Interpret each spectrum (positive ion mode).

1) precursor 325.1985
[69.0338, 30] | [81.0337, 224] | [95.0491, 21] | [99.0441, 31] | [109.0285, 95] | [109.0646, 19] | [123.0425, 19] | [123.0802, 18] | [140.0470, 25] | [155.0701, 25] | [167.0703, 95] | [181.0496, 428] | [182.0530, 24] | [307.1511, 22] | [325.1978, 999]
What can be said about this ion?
Low-mass fragments fit 109.0285 C6H5O2+, 99.0441 C5H7O2+, 81.0337 C5H5O+, 69.0338 C4H5O+. RT = 3.0 min

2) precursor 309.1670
[85.0841, 100] | [86.0874, 34] | [99.0441, 33] [C5H7O2+] | [105.0335, 37] [C7H5O+] | [106.0368, 22] | [107.0857, 22] [C8H11+] | [109.0649, 23] [C7H9O+] | [111.0996, 23] | [123.0803, 22] [C8H11O+ loss of C7H15NaO4] | [125.0960, 26] [C8H13O+ loss of C7H13NaO4] | [149.0961, 22] [C10H13O+ loss of C5H13NaO4] | [153.1102, 30] | [154.1135, 30] | [185.1365, 328] | [186.1399, 446] [C14H18+•] | [187.1421, 60] | [291.1581, 45] [C15H24NaO4+ loss of H2O] | [309.1667, 999] [C15H26NaO5+ (precursor)]
What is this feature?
Ion formula probably C15H26NaO5+. The call may need more than this one scan. Estimated probability 0.70. RT = 3.0 min

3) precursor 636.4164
[79.0545, 73] [C6H7+] | [81.0339, 146] [C5H5O+] | [87.0442, 66] [C4H7O2+] | [89.0598, 999] [C4H9O2+] | [93.0697, 61] [C7H9+] | [95.0492, 60] [C6H7O+] | [97.0654, 42] [C6H9O+] | [107.0494, 62] [C7H7O+] | [131.0865, 42] [C10H11+] | [133.0860, 609] [C6H13O3+] | [177.1121, 140] [C8H17O4+] | [181.0497, 244] [C9H9O4+] | [184.0730, 56] | [447.3524, 41] | [632.0726, 43]
Best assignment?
Ion formula probably C28H62NO14+. Estimated probability 0.54. RT = 3.0 min.
Chance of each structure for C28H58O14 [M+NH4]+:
- 14% OCCOCCOCCOCCOCCOCCOCCCCOCCOCCOCCOCCOCCOCCO (in silico)
- 86% none of these

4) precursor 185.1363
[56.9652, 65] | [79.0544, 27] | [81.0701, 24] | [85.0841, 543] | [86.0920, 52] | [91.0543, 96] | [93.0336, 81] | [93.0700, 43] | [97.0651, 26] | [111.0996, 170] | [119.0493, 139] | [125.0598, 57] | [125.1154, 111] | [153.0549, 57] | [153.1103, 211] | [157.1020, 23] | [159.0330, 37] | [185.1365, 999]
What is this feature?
Mass differences fit CH4O to 153.1103, C2H4O2 to 125.1154. RT = 3.1 min

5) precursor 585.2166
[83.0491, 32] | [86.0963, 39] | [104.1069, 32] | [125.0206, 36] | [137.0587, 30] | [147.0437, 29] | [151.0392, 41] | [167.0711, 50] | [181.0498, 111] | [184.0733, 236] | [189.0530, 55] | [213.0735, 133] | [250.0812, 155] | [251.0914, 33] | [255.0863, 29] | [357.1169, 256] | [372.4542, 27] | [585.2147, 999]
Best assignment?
Low-mass fragments fit 104.1069 C5H14NO+, 86.0963 C5H12N+, 83.0491 C5H7O+. RT = 3.1 min

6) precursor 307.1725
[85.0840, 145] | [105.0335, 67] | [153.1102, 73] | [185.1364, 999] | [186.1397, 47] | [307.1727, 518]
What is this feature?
Ranked ion formulas (unconfirmed): C18H27O2S+ 0.54. Top candidate: [M+H]+ of C18H26O2S. If C18H27O2S+: fragment formulas: 185.1364 C11H21S+, 105.0335 C7H5O+. RT = 3.1 min

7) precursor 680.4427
[81.0336, 75] [C5H5O+] | [87.0442, 125] [C4H7O2+] | [89.0598, 999] [C4H9O2+] | [131.0706, 64] [C6H11O3+] | [133.0860, 590] [C6H13O3+] | [177.1122, 154] [C8H17O4+]
Best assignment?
Ion C30H66NO15+, likely [M+NH4]+ of C30H62O15; structure open. Likely class: Organooxygen compounds. Estimated probability 0.86. RT = 3.1 min.
Chance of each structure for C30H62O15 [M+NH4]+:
- 43% CCOCCOCCOCCOCCOCCOCCOCCOCCOCCOCCOCCOCCOCCOCCO
- 17% OCCOCCOCCOCCOCCOCCOCCCCOCCOCCOCCOCCOCCOCCOCCO
- 40% none of these

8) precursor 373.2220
[69.0702, 96] [C5H9+] | [81.0699, 101] [C6H9+] | [93.0700, 80] [C7H9+] | [95.0855, 194] [C7H11+] | [107.0856, 140] [C8H11+] | [109.0649, 93] [C7H9O+] | [109.1013, 665] [C8H13+] | [119.0856, 405] [C9H11+] | [121.1010, 143] [C9H13+] | [123.0802, 113] [C8H11O+] | [133.1013, 301] [C10H13+] | [134.1046, 97] | [135.1169, 999] [C10H15+] | [137.0961, 212] [C9H13O+] | [151.1481, 96] [C11H19+] | [175.1484, 551] [C13H19+ loss of C6H14O7] | [193.1589, 665] [C13H21O+ loss of C6H12O6] | [211.1692, 369] [C13H23O2+ loss of C6H10O5]
Identity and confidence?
Ion C19H33O7+, likely [M+H]+ of C19H32O7; structure open. Likely class: Fatty Acyls. Estimated probability 0.97. RT = 3.1 min.
Chance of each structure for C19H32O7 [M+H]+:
- 12% CC1=CC(=O)CC(C)(C)C1CCC(C)OC1OC(CO)C(O)C(O)C1O
- 88% none of these

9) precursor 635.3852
[81.0337, 56] [C5H5O+] | [87.0441, 149] [C4H7O2+] | [89.0598, 999] [C4H9O2+] | [133.0860, 492] [C6H13O3+] | [177.1126, 107] [C8H17O4+]
What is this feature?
[M+H]+ of C28H58O15; probably HO-PEG14-OH, OCCOCCOCCOCCOCCOCCOCCOCCOCCOCCOCCOCCOCCOCCO or a near isomer. Estimated probability 0.80. RT = 3.1 min.
Chance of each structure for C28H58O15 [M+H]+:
- 41% HO-PEG14-OH, OCCOCCOCCOCCOCCOCCOCCOCCOCCOCCOCCOCCOCCOCCO
- 59% none of these

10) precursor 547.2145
[73.0287, 43] [C3H5O2+] | [89.0599, 100] [C4H9O2+] | [133.0861, 37] [C6H13O3+] | [137.0591, 12] [C8H9O2+] | [149.0964, 11] [C10H13O+] | [177.1123, 11] [C8H17O4+] | [205.0478, 14] [C9H10NaO4+] | [229.0922, 43] [C7H17O8+] | [247.1028, 57] | [261.0416, 41] | [285.1179, 240] [C10H21O9+] | [286.1197, 14] | [301.0953, 15] | [317.0684, 11] | [329.1859, 12] | [365.3422, 11] | [518.4854, 11] | [547.2150, 999] [C26H36NaO11+ (precursor)]
What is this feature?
Ion formula probably C26H36NaO11+. Estimated probability 0.53. RT = 3.1 min

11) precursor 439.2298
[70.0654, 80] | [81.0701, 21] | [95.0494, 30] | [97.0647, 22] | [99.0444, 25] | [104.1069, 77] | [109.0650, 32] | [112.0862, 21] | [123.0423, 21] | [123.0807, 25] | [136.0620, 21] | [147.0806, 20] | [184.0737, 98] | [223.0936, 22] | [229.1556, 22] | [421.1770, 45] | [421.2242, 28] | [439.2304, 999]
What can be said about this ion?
Low-mass fragments fit 136.0620 C5H6N5+, 123.0807 C8H11O+, 109.0650 C7H9O+, 104.1069 C5H14NO+, 99.0444 C5H7O2+, 97.0647 C6H9O+, 95.0494 C6H7O+, 81.0701 C6H9+, 70.0654 C4H8N+. Possible markers: 136.0620 (protonated adenine), 104.1069 (choline), 70.0654 (proline immonium). RT = 3.1 min

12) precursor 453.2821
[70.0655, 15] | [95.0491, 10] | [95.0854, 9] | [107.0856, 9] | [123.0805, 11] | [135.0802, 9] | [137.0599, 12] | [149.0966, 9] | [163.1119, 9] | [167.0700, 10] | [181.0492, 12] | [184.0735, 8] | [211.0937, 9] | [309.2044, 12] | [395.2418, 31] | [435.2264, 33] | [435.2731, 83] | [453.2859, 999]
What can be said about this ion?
Mass differences fit H2O to 435.2731. Low-mass fragments fit 163.1119 C11H15O+, 149.0966 C10H13O+, 123.0805 C8H11O+, 107.0856 C8H11+, 95.0854 C7H11+, 95.0491 C6H7O+, 70.0655 C4H8N+. Possible markers: 70.0655 (proline immonium). RT = 3.1 min

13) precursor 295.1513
[71.0495, 97] [C4H7O+] | [81.0336, 104] [C5H5O+] | [93.0699, 102] [C7H9+] | [95.0855, 122] [C7H11+] | [99.0440, 102] [C5H7O2+ loss of C9H17NaO3] | [109.0648, 126] [C7H9O+ loss of C7H15NaO4] | [121.1010, 97] [C9H13+ loss of C5H11NaO5] | [123.0804, 109] [C8H11O+ loss of C6H13NaO4] | [125.0598, 240] [C7H9O2+ loss of C7H15NaO3] | [125.0959, 94] [C8H13O+ loss of C6H11NaO4] | [127.1118, 147] [C8H15O+ loss of C6H9NaO4] | [133.0647, 117] [C9H9O+ loss of C5H15NaO4] | [151.0391, 212] [C8H7O3+ loss of C6H17NaO2] | [163.0752, 207] | [191.1070, 109] [C12H15O2+ loss of C2H9NaO3] | [209.1172, 567] [C12H17O3+ loss of C2H7NaO2] | [277.1418, 102] [C14H22NaO4+ loss of H2O] | [295.1516, 999] [C14H24NaO5+ (precursor)]
What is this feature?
Ion C14H24NaO5+, likely [M+Na]+ of C14H24O5; structure open. Estimated probability 0.79. RT = 3.1 min

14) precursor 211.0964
[57.0340, 999] [C3H5O+ loss of C8H10O3] | [81.0700, 52] [C6H9+ loss of C5H6O4] | [95.0855, 76] [C7H11+ loss of C4H4O4] | [107.0855, 82] [C8H11+ loss of C3H4O4] | [109.1012, 196] [C8H13+ loss of C3H2O4] | [119.0855, 57] [C9H11+ loss of C2H4O4] | [123.0804, 45] [C8H11O+ loss of C3H4O3] | [133.1012, 60] [C10H13+ loss of CH2O4] | [135.1168, 174] | [137.0961, 44] [C9H13O+ loss of C2H2O3] | [175.1481, 62] | [193.1587, 41] | [211.0962, 78] [C11H15O4+ (precursor)]
Best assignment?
Ion C11H15O4+, likely [M+H]+ of C11H14O4; structure open. Estimated probability 0.89. RT = 3.2 min

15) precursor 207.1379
[71.0494, 45] [C4H7O+ loss of C9H12O] | [93.0699, 32] [C7H9+ loss of C6H10O2] | [105.0700, 37] [C8H9+ loss of C5H10O2] | [107.0855, 53] [C8H11+ loss of C5H8O2] | [109.0648, 40] [C7H9O+ loss of C6H10O] | [119.0855, 60] [C9H11+ loss of C4H8O2] | [121.0648, 63] [C8H9O+ loss of C5H10O] | [123.0805, 38] [C8H11O+ loss of C5H8O] | [135.0804, 37] [C9H11O+ loss of C4H8O] | [137.0961, 34] [C9H13O+ loss of C4H6O] | [147.0805, 40] [C10H11O+ loss of C3H8O] | [147.1169, 61] [C11H15+ loss of C2H4O2] | [149.0961, 202] [C10H13O+ loss of C3H6O] | [161.0961, 34] [C11H13O+ loss of C2H6O] | [165.1275, 45] [C11H17O+ loss of C2H2O] | [189.0911, 72] | [189.1273, 123] [C13H17O+ loss of H2O] | [207.1380, 999] [C13H19O2+ (precursor)]
What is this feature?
Ion C13H19O2+, likely [M+H]+ of C13H18O2; structure open. Estimated probability 0.79. RT = 3.2 min.
Chance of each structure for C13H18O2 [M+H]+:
- 7% 4-Oxo-b-ionone, CC(=O)C=CC1=C(C)C(=O)CCC1(C)C
- 6% CC1=CCC2(O1)C(C)=CC(=O)CC2(C)C
- 5% 3,5,5-trimethyl-4-[(E)-3-oxobut-1-enyl]cyclohex-3-en-1-one, CC(=O)C=CC1=C(C)CC(=O)CC1(C)C
- 82% none of these

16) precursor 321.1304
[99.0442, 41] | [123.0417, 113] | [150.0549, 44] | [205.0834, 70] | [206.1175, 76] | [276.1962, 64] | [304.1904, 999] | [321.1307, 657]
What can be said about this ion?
Ion C15H22NaO6+, likely [M+Na]+ of C15H22O6; structure open. RT = 3.2 min

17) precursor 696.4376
[87.0442, 170] [C4H7O2+] | [89.0598, 999] [C4H9O2+] | [131.0703, 47] [C6H11O3+] | [133.0860, 565] [C6H13O3+] | [177.1122, 137] [C8H17O4+]
Which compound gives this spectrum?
[M+NH4]+ of C30H62O16, probably HO-PEG15-OH, OCCOCCOCCOCCOCCOCCOCCOCCOCCOCCOCCOCCOCCOCCOCCO. Estimated probability 0.74. RT = 3.2 min.
Chance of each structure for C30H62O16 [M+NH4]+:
- 74% HO-PEG15-OH, OCCOCCOCCOCCOCCOCCOCCOCCOCCOCCOCCOCCOCCOCCOCCO
- 26% none of these

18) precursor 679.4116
[79.0545, 120] [C6H7+] | [81.0337, 168] [C5H5O+] | [81.0700, 43] [C6H9+] | [83.0492, 100] [C5H7O+] | [87.0441, 195] [C4H7O2+] | [89.0598, 999] [C4H9O2+] | [93.0696, 44] [C7H9+] | [95.0492, 84] [C6H7O+] | [97.0649, 44] [C6H9O+] | [105.0703, 41] [C8H9+] | [133.0858, 576] [C6H13O3+] | [177.1125, 98] [C8H17O4+]
What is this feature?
[M+H]+ of C30H62O16; best candidate, uncertain: HO-PEG15-OH, OCCOCCOCCOCCOCCOCCOCCOCCOCCOCCOCCOCCOCCOCCOCCO. Estimated probability 0.56. RT = 3.2 min.
Chance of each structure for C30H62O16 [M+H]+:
- 56% HO-PEG15-OH, OCCOCCOCCOCCOCCOCCOCCOCCOCCOCCOCCOCCOCCOCCOCCO
- 44% none of these

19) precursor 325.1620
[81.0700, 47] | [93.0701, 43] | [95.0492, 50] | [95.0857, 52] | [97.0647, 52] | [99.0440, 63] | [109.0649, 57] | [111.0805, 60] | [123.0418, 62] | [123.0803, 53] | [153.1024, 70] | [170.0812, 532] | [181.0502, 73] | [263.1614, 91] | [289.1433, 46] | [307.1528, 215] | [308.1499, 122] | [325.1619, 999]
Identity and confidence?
Ion formula probably C15H26NaO6+. This scan alone may not settle the call. RT = 3.2 min

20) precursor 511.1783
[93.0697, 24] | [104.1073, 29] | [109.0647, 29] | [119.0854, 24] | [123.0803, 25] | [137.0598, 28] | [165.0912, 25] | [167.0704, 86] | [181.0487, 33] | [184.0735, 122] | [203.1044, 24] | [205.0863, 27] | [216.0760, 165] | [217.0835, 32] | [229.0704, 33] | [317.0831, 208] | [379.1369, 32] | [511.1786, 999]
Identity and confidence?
Mass differences fit C5H8O4 to 379.1369. Low-mass fragments fit 123.0803 C8H11O+, 119.0854 C9H11+, 109.0647 C7H9O+, 104.1073 C5H14NO+, 93.0697 C7H9+. RT = 3.2 min

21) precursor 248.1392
[111.0806, 55] [C7H11O+ loss of C6H7N3O] | [119.0856, 48] [C9H11+ loss of C4H7N3O2] | [121.0648, 47] [C8H9O+ loss of C5H9N3O] | [123.0804, 62] [C8H11O+ loss of C5H7N3O] | [131.0856, 53] [C10H11+ loss of C3H7N3O2] | [135.0804, 56] [C9H11O+ loss of C4H7N3O] | [145.1012, 53] [C11H13+ loss of C2H5N3O2] | [149.0585, 51] [C7H7N3O+•] | [150.0663, 290] [C7H8N3O+ loss of C6H10O] | [159.0805, 43] [C11H11O+ loss of C2H7N3O] | [161.0963, 54] [C11H13O+ loss of C2H5N3O] | [163.1118, 62] [C11H15O+ loss of C2H3N3O] | [171.1170, 48] | [189.1275, 147] | [191.1067, 102] [C12H15O2+ loss of CH3N3] | [207.1380, 46] | [231.1379, 88] | [248.1396, 999] [C13H18N3O2+ (precursor)]
Which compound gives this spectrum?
[M+H]+ of C13H17N3O2; best candidate, uncertain: 3,N4-4-Oxo-(2E)-nonenal-cytosine, CCCCCC(=O)Cc1cnc2cc[nH]c(=O)n12. Estimated probability 0.52. RT = 3.2 min.
Chance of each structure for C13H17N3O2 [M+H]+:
- 52% 3,N4-4-Oxo-(2E)-nonenal-cytosine, CCCCCC(=O)Cc1cnc2cc[nH]c(=O)n12
- 4% 2-ethyl-N-(2-oxo-1,3-dihydrobenzimidazol-5-yl)butanamide, CCC(CC)C(=O)Nc1ccc2[nH]c(=O)[nH]c2c1
- 44% none of these

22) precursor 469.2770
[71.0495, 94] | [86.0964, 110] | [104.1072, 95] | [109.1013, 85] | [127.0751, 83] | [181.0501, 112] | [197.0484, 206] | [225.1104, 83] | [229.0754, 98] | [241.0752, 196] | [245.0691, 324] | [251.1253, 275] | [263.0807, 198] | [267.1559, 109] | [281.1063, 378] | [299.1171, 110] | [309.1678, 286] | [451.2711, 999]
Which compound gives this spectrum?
Low-mass fragments fit 127.0751 C7H11O2+, 109.1013 C8H13+, 104.1072 C5H14NO+, 86.0964 C5H12N+, 71.0495 C4H7O+. RT = 3.2 min

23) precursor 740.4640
[87.0441, 186] [C4H7O2+] | [89.0598, 999] [C4H9O2+] | [131.0704, 52] [C6H11O3+] | [133.0859, 553] [C6H13O3+] | [177.1122, 113] [C8H17O4+]
Annotation?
[M+NH4]+ of C32H66O17, probably HO-PEG16-OH, OCCOCCOCCOCCOCCOCCOCCOCCOCCOCCOCCOCCOCCOCCOCCOCCO. Likely class: Organooxygen compounds. Estimated probability 0.84. RT = 3.2 min.
Chance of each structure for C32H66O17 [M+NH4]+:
- 84% HO-PEG16-OH, OCCOCCOCCOCCOCCOCCOCCOCCOCCOCCOCCOCCOCCOCCOCCOCCO
- 16% none of these

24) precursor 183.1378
[71.0494, 373] [C4H7O+ loss of C7H12O] | [81.0701, 293] [C6H9+ loss of C5H10O2] | [93.0699, 403] [C7H9+ loss of C4H10O2] | [95.0491, 957] [C6H7O+ loss of C5H12O] | [95.0855, 439] [C7H11+ loss of C4H8O2] | [97.0648, 793] [C6H9O+ loss of C5H10O] | [99.0440, 663] [C5H7O2+ loss of C6H12] | [99.0804, 402] [C6H11O+ loss of C5H8O] | [119.0856, 230] [C9H11+ loss of C2H8O2] | [123.0440, 999] | [123.0804, 743] [C8H11O+ loss of C3H8O] | [125.0597, 738] [C7H9O2+ loss of C4H10] | [137.0961, 510] [C9H13O+ loss of C2H6O] | [140.0467, 285] | [147.0804, 202] | [155.0703, 302] | [165.0911, 603] | [183.1380, 296] [C11H19O2+ (precursor)]
What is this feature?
Composition C11H19O2+; not identified further. Estimated probability 1.00. RT = 3.2 min

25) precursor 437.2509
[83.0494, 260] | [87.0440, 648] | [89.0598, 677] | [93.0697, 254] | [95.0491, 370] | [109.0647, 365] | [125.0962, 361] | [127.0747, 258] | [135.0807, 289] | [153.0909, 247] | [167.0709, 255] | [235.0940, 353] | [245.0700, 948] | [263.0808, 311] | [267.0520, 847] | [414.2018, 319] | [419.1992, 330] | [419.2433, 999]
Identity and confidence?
Low-mass fragments fit 167.0709 C9H11O3+, 135.0807 C9H11O+, 125.0962 C8H13O+, 109.0647 C7H9O+, 95.0491 C6H7O+, 93.0697 C7H9+, 89.0598 C4H9O2+, 87.0440 C4H7O2+, 83.0494 C5H7O+. Possible markers: 89.0598 (polyethylene glycol unit). RT = 3.3 min

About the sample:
Mass spectrometer: Q Exactive
This injection: method: C18 RP-UHPLC Q Exactive positive; run type: blank
Project: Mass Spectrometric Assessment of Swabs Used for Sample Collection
Keywords: Swab, metabolomics, GNPS, feces
